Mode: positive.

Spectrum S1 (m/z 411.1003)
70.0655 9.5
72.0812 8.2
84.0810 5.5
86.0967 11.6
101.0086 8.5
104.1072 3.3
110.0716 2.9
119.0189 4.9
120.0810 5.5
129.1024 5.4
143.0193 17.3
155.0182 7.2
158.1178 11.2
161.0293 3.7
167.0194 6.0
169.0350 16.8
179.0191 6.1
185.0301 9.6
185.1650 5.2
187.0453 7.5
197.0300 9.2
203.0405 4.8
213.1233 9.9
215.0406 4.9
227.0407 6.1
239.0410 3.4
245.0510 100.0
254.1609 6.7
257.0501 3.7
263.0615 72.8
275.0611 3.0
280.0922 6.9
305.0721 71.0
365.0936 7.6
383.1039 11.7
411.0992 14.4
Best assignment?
Ranked ion formulas (unconfirmed): C12H19N4O12+ (90% of fragment height). Eluted at 39 s.

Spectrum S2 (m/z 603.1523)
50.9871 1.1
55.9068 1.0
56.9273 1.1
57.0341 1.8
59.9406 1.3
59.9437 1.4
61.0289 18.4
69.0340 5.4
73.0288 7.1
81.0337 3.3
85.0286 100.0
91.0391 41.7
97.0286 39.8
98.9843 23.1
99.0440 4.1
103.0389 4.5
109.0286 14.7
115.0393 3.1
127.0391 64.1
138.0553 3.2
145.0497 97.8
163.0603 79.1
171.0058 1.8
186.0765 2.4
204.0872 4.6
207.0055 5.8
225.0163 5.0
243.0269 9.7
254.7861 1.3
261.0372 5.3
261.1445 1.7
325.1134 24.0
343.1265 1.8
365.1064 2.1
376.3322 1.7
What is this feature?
Ranked ion formulas (unconfirmed): C23H32NaO17+ (98% of fragment height); C18H36O20P+ (98% of fragment height). Eluted at 43 s.

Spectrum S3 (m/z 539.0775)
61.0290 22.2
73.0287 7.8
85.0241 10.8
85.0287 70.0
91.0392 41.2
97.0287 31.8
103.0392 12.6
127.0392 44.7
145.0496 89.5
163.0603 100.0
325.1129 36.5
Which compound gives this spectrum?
Ion formula probably C12H29O19P2+. Another ion of the same compound would help confirm this. Estimated probability 0.55. Eluted at 45 s.
Assigned peaks: 61.0290: C2H5O2+; 73.0287: C3H5O2+; 85.0287: C4H5O2+; 91.0392: C3H7O3+; 97.0287: C5H5O2+; 103.0392: C4H7O3+; 127.0392: C6H7O3+; 145.0496: C6H9O4+; 163.0603: C6H11O5+

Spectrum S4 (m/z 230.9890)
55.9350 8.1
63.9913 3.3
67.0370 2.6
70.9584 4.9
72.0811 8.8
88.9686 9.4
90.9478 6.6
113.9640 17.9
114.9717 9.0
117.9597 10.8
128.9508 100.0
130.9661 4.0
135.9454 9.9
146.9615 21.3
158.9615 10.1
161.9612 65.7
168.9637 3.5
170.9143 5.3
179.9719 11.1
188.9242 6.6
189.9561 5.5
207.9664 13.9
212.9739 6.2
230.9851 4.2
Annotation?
Likely inorganic or metal-containing ion. Estimated probability 0.80. Eluted at 50 s.

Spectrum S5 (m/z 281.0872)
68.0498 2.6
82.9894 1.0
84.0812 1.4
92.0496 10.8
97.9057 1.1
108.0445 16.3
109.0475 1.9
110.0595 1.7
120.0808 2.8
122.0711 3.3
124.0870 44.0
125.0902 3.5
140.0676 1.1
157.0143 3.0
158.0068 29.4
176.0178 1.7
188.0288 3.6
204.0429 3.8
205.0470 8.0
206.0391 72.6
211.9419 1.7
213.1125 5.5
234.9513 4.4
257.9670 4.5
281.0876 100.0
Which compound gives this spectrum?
Unassigned. Eluted at 223 s.

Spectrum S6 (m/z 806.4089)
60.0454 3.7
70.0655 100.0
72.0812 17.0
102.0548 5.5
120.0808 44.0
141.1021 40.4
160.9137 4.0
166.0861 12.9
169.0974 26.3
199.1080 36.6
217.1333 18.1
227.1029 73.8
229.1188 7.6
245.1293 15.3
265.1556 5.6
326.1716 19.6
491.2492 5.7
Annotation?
[M+H]+ of C41H55N7O10; a weak lead is CC(N)C(=O)N1CCCC1C(=O)NC(Cc1ccccc1)C(=O)N1CCCC1C(=O)NC(CCC(=O)O)C(=O)NC(C(=O)NC(Cc1ccccc1)C(=O)O)C(C)C or something close to it. Class: Carboxylic acids and derivatives. Estimated probability 0.69. Eluted at 370 s.
Possible structures for C41H55N7O10 [M+H]+ (probability): CC(N)C(=O)N1CCCC1C(=O)NC(Cc1ccccc1)C(=O)N1CCCC1C(=O)NC(CCC(=O)O)C(=O)NC(C(=O)NC(Cc1ccccc1)C(=O)O)C(C)C, p=0.69; not listed, p=0.31
Assigned peaks: 70.0655: C4H8N+; 72.0812: C4H10N+; 102.0548: C4H8NO2+; 120.0808: C8H10N+; 141.1021: C7H13N2O+; 166.0861: C9H12NO2+; 169.0974: C8H13N2O2+; 199.1080: C9H15N2O3+; 217.1333: C13H17N2O+; 227.1029: C10H15N2O4+; 229.1188: C10H17N2O4+; 245.1293: C14H17N2O2+; 265.1556: C14H21N2O3+

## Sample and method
Acquired on: Q Exactive
Sample: material: Cheese; method: reverse phase C18, positive ESI, Q Exactive; extract: methanol-water 1:1
Title: Burger ingredients common human diet
Keywords: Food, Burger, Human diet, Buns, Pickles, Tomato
